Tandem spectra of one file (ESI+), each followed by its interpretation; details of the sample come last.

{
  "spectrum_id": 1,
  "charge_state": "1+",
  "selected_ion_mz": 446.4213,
  "peakList": [[383.3522,6],[365.3433,9,"C24H45O2+ loss of C2H11NO2"],[167.0340,7],[149.0236,55],[127.1121,17,"C8H15O+"],[110.1051,5],[109.1017,100,"C8H13+"],[85.1019,7,"C6H13+"],[71.0864,5,"C5H11+"],[67.0551,12,"C5H7+"],[59.0613,18],[57.0708,8,"C4H9+"]]
}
Ion C26H56NO4+, likely [M+NH4]+ of C26H52O4; structure open. (p = 0.71). Observed at 214 s.

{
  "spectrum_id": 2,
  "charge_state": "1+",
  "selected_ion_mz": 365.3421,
  "peakList": [[110.1052,3],[109.1017,100,"C8H13+"],[88.1128,29],[81.0706,9,"C6H9+"],[67.0551,30,"C5H7+"]]
}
Best ion formula, uncertain: C24H45O2+. This ion alone may not settle the call. (p = 0.57). Observed at 214 s.

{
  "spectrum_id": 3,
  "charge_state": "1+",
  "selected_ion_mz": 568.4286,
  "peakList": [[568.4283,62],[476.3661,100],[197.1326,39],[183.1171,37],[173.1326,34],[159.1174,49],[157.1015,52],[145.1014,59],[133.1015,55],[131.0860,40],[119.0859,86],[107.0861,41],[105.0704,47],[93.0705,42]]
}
Low-mass fragments fit 159.1174 C12H15+, 157.1015 C12H13+, 145.1014 C11H13+, 133.1015 C10H13+, 131.0860 C10H11+, 119.0859 C9H11+, 107.0861 C8H11+, 105.0704 C8H9+, 93.0705 C7H9+. Formula: undetermined. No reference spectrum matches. Observed at 213 s.

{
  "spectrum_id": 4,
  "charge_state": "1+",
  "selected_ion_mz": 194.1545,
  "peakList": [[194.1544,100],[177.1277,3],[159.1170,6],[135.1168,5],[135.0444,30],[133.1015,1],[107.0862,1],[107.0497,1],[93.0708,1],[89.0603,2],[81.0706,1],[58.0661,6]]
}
Ion C12H20NO+, likely [M+H]+ of C12H19NO; structure open. Observed at 209 s.

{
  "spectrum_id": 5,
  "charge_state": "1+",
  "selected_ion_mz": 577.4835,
  "peakList": [[577.4850,61,"C36H65O5+ precursor"],[165.1277,31,"C11H17O+"],[147.1172,66,"C11H15+"],[123.1172,30,"C9H15+"],[121.1018,10,"C9H13+"],[119.0861,12,"C9H11+"],[105.0706,8,"C8H9+"],[97.1017,11,"C7H13+"],[95.0863,15,"C7H11+"],[81.0708,46,"C6H9+"],[79.0552,11,"C6H7+"],[69.0708,26,"C5H9+"],[67.0550,13,"C5H7+"],[59.0613,100]]
}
Best ion formula, uncertain: C36H65O5+. This spectrum alone may not be enough to confirm it. (p = 0.77). Observed at 217 s.

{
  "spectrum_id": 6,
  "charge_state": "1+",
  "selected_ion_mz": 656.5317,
  "peakList": [[656.5330,14,"C34H74NO10+ precursor"],[639.5050,29,"C34H71O10+ loss of NH3"],[513.3060,8],[380.4471,8],[342.2402,8],[177.1122,9],[133.0859,15],[117.0920,8,"C6H13O2+"],[92.0842,9],[89.0604,100],[85.1019,10,"C6H13+"],[71.0863,32,"C5H11+"],[59.0613,10],[57.0707,25,"C4H9+"]]
}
[M+NH4]+ of C34H70O10; a weak lead is CCCCCCCCCCCCCCCCOCCOCCOCCOCCOCCOCCOCCOCCOCCO or something close to it. Likely class: Organooxygen compounds. (p = 0.67). Observed at 198 s.
Candidates for C34H70O10 [M+NH4]+, with the chance of each: CCCCCCCCCCCCCCCCOCCOCCOCCOCCOCCOCCOCCOCCOCCO 0.67; other 0.33

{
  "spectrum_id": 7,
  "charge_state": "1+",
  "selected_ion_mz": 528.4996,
  "peakList": [[329.2697,11,"C19H37O4+ loss of C13H29N"],[311.2580,17],[147.0654,31,"C6H11O4+"],[131.1360,8],[129.0551,37,"C6H9O3+"],[113.1331,8,"C8H17+"],[111.0449,33,"C6H7O2+"],[101.0605,41,"C5H9O2+"],[92.0907,17],[88.1125,10],[85.1017,53,"C6H13+"],[71.0864,100,"C5H11+"],[59.0613,61],[57.0708,83,"C4H9+"]]
}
Ion C32H66NO4+, likely [M+NH4]+ of C32H62O4; structure open. Likely class: Fatty Acyls. (p = 0.90). Observed at 202 s.
Candidates for C32H62O4 [M+NH4]+, with the chance of each: bis(11-methyldodecyl) hexanedioate, CC(C)CCCCCCCCCCOC(=O)CCCCC(=O)OCCCCCCCCCCC(C)C 0.16; ditridecyl hexanedioate, CCCCCCCCCCCCCOC(=O)CCCCC(=O)OCCCCCCCCCCCCC 0.12; other 0.72

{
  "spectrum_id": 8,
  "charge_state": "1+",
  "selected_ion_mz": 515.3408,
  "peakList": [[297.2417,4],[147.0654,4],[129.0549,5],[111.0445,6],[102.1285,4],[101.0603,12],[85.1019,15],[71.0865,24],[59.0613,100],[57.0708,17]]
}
Low-mass fragments fit 129.0549 C6H9O3+, 111.0445 C6H7O2+, 101.0603 C5H9O2+, 85.1019 C6H13+, 71.0865 C5H11+. Formula: undetermined. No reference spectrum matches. Observed at 191 s.

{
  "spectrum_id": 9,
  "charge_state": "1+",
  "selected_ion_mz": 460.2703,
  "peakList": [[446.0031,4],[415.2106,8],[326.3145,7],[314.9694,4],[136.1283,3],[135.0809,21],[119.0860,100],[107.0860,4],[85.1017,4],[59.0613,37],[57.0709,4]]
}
Low-mass fragments fit 135.0809 C9H11O+, 119.0860 C9H11+. Formula: undetermined. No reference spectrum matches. Observed at 198 s.

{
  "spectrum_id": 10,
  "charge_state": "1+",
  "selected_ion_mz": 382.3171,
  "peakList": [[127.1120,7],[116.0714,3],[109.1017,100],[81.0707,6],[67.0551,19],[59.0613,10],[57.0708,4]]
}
Low-mass fragments fit 127.1120 C8H15O+, 109.1017 C8H13+, 81.0707 C6H9+, 67.0551 C5H7+, 59.0613 C2H7N2+. Formula: undetermined. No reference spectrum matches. Observed at 215 s.

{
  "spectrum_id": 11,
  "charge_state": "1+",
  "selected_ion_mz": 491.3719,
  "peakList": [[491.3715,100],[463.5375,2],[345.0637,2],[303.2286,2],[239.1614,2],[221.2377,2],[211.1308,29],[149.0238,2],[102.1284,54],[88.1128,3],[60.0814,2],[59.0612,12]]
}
Low-mass fragments fit 102.1284 C6H16N+, 59.0612 C2H7N2+. Formula: undetermined. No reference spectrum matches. Observed at 216 s.

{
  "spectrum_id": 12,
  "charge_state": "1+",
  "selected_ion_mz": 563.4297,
  "peakList": [[563.4285,98,"C32H60NaO6+ precursor"],[340.2546,8],[339.2508,100,"C18H36NaO4+"],[59.0612,6]]
}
Best ion formula, uncertain: C32H60NaO6+. (p = 0.59). Observed at 217 s.

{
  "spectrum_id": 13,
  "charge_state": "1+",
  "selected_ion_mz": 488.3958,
  "peakList": [[328.2571,10],[327.2533,100,"C19H35O4+ loss of C8H19NO2"],[127.1121,46,"C8H15O+"],[109.1016,15,"C8H13+"],[74.0972,5],[67.0552,7,"C5H7+"],[59.0613,18],[57.0708,54,"C4H9+"]]
}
Best ion formula, uncertain: C27H54NO6+. Observed at 216 s.

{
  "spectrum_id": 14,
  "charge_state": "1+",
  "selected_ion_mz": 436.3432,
  "peakList": [[279.1601,5,"C16H23O4+ loss of C10H23N"],[167.0341,17,"C8H7O4+"],[150.0269,3],[149.0236,100,"C8H5O3+"],[71.0863,17,"C5H11+"],[59.0612,7],[57.0708,8,"C4H9+"]]
}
Ion C26H46NO4+, likely [M+NH4]+ of C26H42O4; structure open. Likely class: Benzene and substituted derivatives. (p = 0.92). Observed at 217 s.
Candidates for C26H42O4 [M+NH4]+, with the chance of each: Dinonyl phthalate, CCCCCCCCCOC(=O)c1ccccc1C(=O)OCCCCCCCCC 0.11; Octyl decyl phthalate, CCCCCCCCCCOC(=O)c1ccccc1C(=O)OCCCCCCCC 0.05; 1-O-heptyl 2-O-undecyl benzene-1,2-dicarboxylate, CCCCCCCCCCCOC(=O)c1ccccc1C(=O)OCCCCCCC 0.04; bis(2-ethylheptyl) benzene-1,2-dicarboxylate, CCCCCC(CC)COC(=O)c1ccccc1C(=O)OCC(CC)CCCCC 0.03; other 0.77

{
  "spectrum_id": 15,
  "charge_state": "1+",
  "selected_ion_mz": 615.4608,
  "peakList": [[615.4608,100,"C36H64NaO6+ precursor"],[337.2372,17,"C18H34NaO4+"],[178.0948,3],[177.8758,2],[177.0913,39,"C11H13O2+"],[133.0656,6,"C9H9O+"],[96.0184,2],[59.0612,14]]
}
Ion C36H64NaO6+, likely [M+Na]+ of C36H64O6; structure open. This scan alone may not settle the call. (p = 0.84). Observed at 216 s.

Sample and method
Source: Homo sapiens
Study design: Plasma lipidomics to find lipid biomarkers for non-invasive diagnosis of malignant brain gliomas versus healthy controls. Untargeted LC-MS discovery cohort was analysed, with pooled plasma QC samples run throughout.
Material: plasma
Method: positive mode (ESI+)
Extract: chloroform/methanol (2:1)
Study: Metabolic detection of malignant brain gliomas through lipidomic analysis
Keywords: Malignant brain gliomas, Lipidomics
